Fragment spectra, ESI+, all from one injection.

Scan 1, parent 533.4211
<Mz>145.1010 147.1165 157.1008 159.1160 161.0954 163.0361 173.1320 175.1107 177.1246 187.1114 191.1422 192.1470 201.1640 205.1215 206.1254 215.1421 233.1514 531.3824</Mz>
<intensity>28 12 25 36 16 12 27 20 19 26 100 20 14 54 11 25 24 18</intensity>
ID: Ion formula probably C33H57O5+. (p = 0.59). Retention 5.6 min.
Assigned peaks: 161.0954 C11H13O+; 175.1107 C12H15O+; 187.1114 C13H15O+; 191.1422 C13H19O+; 205.1215 C13H17O2+; 215.1421 C15H19O+

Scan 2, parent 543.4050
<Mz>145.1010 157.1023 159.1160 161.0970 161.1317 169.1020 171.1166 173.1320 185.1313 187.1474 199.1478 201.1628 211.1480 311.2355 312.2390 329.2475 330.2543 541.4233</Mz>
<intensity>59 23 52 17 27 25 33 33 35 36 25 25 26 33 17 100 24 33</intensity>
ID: Ion formula probably C34H55O5+. (p = 0.83). Retention 5.7 min.
Assigned peaks: 187.1474 C14H19+; 199.1478 C15H19+; 201.1628 C15H21+; 211.1480 C16H19+; 311.2355 C22H31O+; 329.2475 C22H33O2+; 330.2543 C22H34O2+•

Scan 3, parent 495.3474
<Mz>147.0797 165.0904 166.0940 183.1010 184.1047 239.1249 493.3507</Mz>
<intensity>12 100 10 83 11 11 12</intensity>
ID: Ion formula probably C30H48NaO4+. Another ion of the same compound would help confirm this. (p = 0.57). Retention 5.6 min.
Assigned peaks: 147.0797 C10H11O+; 165.0904 C10H13O2+; 183.1010 C10H15O3+; 239.1249 C11H20NaO4+

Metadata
Acquired on: maXis
Run details: run type: standard; material: synthetic acyl ester mixture with fatty acid C22:5; method: LC-MS/MS, maXis Q-ToF, positive mode
Dataset: Synthetic mixtures of acyl esters
